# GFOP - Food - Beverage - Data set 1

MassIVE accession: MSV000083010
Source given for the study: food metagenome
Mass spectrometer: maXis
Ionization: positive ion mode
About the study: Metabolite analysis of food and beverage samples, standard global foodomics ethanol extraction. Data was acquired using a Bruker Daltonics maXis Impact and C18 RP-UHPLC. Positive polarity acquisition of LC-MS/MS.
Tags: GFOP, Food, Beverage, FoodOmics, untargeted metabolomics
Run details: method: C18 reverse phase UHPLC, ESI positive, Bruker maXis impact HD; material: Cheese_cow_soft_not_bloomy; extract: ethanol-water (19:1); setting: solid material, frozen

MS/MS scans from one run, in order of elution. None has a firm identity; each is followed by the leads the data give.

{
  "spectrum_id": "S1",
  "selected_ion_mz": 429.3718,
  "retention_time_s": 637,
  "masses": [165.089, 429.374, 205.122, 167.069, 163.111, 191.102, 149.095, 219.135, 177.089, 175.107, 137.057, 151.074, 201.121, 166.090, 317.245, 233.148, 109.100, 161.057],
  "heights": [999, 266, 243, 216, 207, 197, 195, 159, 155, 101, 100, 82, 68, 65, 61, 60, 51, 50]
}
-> Ion formula C29H49O2+; adduct and structure open. This scan alone may not settle the call. Much of the strong signal is not assigned to this ion.

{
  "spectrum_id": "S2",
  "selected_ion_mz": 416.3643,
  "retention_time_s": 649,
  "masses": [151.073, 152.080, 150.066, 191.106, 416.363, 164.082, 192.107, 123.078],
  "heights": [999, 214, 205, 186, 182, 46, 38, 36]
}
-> Ranked ion formulas (unconfirmed): C26H46N3O+, score 0.49. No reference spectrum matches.

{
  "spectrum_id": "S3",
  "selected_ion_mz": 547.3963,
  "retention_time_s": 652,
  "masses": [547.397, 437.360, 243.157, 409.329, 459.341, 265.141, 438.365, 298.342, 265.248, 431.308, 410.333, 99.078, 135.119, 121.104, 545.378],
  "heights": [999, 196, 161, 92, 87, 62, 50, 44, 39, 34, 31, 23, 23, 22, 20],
  "annotation": ["precursor", "", "C11H24NaO4+", "", "", "C13H22NaO4+", "", "", "", "", "", "", "", "", ""]
}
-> Ion formula probably C31H56NaO6+.

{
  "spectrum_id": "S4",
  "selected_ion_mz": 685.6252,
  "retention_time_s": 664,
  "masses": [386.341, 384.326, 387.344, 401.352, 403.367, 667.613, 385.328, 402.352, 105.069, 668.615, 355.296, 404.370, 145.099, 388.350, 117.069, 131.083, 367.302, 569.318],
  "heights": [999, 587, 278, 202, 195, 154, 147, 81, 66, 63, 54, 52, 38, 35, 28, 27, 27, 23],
  "annotation": ["C26H44NO+", "C26H42NO+", "", "C26H45N2O+", "C26H47N2O+", "C44H79N2O2+ (H2O lost)", "", "", "", "", "C20H39N2O3+", "", "", "", "", "", "", ""]
}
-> Ion formula probably C44H81N2O3+. (p = 0.59).
Possible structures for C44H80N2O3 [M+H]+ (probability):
- CCCCCCCCCCCCCCCCCC(=O)NCc1cccc(CNC(=O)CCCCCCCCCCC(O)CCCCCC)c1 (0.26)
- other (0.74)

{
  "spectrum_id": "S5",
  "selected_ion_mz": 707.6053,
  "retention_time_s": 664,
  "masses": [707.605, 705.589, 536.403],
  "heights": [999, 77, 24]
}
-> Ion formula probably C44H84ClN2S+.

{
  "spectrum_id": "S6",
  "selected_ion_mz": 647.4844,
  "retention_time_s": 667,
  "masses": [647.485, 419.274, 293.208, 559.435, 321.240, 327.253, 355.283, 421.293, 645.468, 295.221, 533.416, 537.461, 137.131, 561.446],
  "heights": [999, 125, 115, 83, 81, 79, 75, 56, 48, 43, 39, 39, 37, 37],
  "annotation": ["precursor", "", "C16H30NaO3+", "", "C18H34NaO3+", "C19H35O4+", "", "", "", "", "C31H58NaO5+", "C35H62NaO2+", "", "C33H62NaO5+ (C4H6O2 lost)"]
}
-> Ion formula probably C37H68NaO7+. (p = 0.69)

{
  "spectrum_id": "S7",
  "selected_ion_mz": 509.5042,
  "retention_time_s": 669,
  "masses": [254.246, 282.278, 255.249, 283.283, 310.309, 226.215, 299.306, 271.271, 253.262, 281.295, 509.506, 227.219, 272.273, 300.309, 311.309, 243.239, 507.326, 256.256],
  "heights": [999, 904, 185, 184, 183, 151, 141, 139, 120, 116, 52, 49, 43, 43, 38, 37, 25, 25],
  "annotation": ["C16H32NO+", "C18H36NO+", "", "", "C20H40NO+", "", "C18H39N2O+", "", "C16H33N2+", "C18H37N2+", "precursor", "", "", "", "", "", "", ""]
}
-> [M+H]+ of C32H64N2O2; a weak lead is N-[2-(tetradecanoylamino)ethyl]hexadecanamide, CCCCCCCCCCCCCCCC(=O)NCCNC(=O)CCCCCCCCCCCCC or something close to it. (p = 0.50).
Possible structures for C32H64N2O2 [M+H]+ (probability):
- N-[2-(tetradecanoylamino)ethyl]hexadecanamide, CCCCCCCCCCCCCCCC(=O)NCCNC(=O)CCCCCCCCCCCCC (0.50)
- other (0.50)

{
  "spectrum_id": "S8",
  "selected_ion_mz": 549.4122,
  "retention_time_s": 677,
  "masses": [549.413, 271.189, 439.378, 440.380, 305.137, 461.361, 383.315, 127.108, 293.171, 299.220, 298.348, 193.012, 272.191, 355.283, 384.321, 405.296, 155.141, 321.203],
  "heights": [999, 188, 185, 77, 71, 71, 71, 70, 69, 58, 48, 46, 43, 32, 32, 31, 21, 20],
  "annotation": ["precursor", "", "", "", "", "", "", "", "C15H26NaO4+", "C15H32NaO4+", "", "", "", "", "", "C23H42NaO4+", "", "C17H30NaO4+"]
}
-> Ion formula probably C31H58NaO6+.

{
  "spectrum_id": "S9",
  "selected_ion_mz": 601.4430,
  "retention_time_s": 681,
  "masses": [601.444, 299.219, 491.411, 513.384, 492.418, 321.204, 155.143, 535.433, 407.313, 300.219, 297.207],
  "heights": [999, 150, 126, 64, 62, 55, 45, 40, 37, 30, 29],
  "annotation": ["precursor", "C15H32NaO4+", "C31H55O4+", "", "", "", "C10H19O+", "", "", "", "C17H29O4+"]
}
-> Ion formula probably C35H62NaO6+.

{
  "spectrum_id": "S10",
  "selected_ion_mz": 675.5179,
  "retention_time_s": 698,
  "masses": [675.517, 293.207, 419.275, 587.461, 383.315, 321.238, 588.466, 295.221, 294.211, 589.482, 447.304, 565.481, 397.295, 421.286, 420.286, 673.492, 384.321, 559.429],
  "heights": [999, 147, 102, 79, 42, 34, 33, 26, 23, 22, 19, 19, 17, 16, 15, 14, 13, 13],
  "annotation": ["precursor", "C16H30NaO3+", "C23H40NaO5+", "C35H64NaO5+ (C4H8O2 lost)", "", "C18H34NaO3+", "", "", "", "", "", "", "", "", "", "", "", ""]
}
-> Ion formula probably C39H72NaO7+.

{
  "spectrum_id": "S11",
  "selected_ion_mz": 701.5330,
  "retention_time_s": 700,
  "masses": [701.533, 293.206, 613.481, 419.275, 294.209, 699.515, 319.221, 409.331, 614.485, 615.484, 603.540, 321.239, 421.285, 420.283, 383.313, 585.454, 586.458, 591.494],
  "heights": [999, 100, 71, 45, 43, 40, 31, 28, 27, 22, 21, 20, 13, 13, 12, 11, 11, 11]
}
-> Ion formula probably C41H74NaO7+.

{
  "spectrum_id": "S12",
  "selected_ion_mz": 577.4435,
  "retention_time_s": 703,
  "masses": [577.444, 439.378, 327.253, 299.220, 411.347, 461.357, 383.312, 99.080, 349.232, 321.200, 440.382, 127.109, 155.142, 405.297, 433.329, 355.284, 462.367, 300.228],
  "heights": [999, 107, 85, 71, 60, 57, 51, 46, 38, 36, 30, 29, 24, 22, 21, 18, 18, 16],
  "annotation": ["precursor", "", "C19H35O4+", "", "", "", "C21H44NaO4+", "C6H11O+", "", "", "", "", "C10H19O+", "C23H42NaO4+", "C25H46NaO4+", "", "", ""]
}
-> Ion formula probably C33H62NaO6+.

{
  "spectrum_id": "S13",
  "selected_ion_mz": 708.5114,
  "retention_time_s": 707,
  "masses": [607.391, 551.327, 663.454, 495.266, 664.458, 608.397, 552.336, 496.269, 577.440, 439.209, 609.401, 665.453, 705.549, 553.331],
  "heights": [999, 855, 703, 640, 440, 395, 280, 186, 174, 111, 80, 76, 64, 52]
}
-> Mass differences fit C2H7N to 663.454. Ranked ion formulas (unconfirmed): C37H76NO7P2+, score 0.12. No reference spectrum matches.

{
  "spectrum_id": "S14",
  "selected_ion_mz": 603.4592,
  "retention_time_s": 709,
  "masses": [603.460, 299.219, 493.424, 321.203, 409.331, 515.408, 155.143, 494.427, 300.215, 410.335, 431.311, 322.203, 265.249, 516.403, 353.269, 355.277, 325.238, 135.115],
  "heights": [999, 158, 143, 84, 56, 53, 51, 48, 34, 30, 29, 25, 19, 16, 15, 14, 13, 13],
  "annotation": ["precursor", "C15H32NaO4+", "", "C17H30NaO4+", "", "", "C10H19O+", "", "", "", "C25H44NaO4+", "", "C16H34NaO+", "", "C21H37O4+", "", "C19H33O4+", ""]
}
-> Ion formula probably C35H64NaO6+.

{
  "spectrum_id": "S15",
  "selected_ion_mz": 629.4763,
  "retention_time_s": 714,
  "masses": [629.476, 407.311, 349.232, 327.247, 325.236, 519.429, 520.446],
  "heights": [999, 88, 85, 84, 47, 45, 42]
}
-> Ion formula probably C37H66NaO6+. This scan alone may not settle the call.

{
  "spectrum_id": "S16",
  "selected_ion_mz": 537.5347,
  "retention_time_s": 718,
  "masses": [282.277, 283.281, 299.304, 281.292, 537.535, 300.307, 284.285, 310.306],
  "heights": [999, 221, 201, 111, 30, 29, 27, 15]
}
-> Ion formula probably C34H69N2O2+. This scan alone may not settle the call.

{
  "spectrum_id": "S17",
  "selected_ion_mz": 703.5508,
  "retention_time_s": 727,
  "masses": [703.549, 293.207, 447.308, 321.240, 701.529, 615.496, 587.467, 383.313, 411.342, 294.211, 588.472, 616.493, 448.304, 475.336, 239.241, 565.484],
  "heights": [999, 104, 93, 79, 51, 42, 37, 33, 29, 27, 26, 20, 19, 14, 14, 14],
  "annotation": ["precursor", "C16H30NaO3+", "C25H44NaO5+", "C18H34NaO3+", "", "", "C35H64NaO5+", "", "C23H48NaO4+", "", "", "", "", "C27H48NaO5+", "", ""]
}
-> Ion formula probably C41H76NaO7+.

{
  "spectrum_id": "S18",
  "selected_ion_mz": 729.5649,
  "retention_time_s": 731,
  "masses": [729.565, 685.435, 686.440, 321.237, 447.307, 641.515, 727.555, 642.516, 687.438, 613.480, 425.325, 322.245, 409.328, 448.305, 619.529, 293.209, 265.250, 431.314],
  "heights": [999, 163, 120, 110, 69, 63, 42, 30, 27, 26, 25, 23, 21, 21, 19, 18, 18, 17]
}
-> Ion formula probably C43H78NaO7+.

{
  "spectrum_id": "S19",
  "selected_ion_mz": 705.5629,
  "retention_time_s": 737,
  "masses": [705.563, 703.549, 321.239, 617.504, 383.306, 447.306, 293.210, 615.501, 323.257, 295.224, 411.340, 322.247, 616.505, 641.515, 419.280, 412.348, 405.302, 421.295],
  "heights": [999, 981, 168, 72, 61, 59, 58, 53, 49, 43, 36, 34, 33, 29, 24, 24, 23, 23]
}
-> Ion formula probably C41H78NaO7+. This scan alone may not settle the call.

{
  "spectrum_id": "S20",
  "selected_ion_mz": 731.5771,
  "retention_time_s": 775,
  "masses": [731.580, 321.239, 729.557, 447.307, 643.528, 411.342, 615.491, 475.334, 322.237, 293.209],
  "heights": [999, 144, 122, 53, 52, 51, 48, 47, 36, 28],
  "annotation": ["precursor", "C18H34NaO3+", "", "C25H44NaO5+", "", "C23H48NaO4+", "", "", "", "C16H30NaO3+"]
}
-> Ion formula probably C43H80NaO7+.

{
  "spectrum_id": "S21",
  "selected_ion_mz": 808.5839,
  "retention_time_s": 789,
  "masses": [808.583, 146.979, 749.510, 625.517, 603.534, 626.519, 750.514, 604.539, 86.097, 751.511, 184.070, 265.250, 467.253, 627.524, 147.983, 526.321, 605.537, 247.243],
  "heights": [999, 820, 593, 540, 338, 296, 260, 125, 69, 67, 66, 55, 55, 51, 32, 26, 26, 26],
  "annotation": ["precursor", "", "C41H75NaO8P+ (C3H9N lost)", "", "", "", "", "", "C5H12N+", "", "", "C16H34NaO+", "C23H41NaO6P+", "", "", "", "", ""]
}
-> Ion formula C44H84NNaO8P+; adduct and structure open. (p = 0.95)

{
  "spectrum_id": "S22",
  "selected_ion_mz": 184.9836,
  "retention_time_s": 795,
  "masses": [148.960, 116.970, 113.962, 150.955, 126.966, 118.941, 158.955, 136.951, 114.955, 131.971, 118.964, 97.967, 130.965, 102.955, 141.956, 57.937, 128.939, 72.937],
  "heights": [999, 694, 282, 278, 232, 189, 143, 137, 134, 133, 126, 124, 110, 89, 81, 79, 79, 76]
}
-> Likely inorganic or metal-containing ion. (p = 0.80)
